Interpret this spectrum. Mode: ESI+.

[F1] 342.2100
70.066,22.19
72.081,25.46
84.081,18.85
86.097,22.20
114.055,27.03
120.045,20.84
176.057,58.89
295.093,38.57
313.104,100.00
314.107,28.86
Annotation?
Ion formula probably C14H32NO8+. The call may need more than this one scan. tR 1.7 min.

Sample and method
Source: Rattus norvegicus
MS platform: Q Exactive
Material: feces
Title: ONR RatStudy
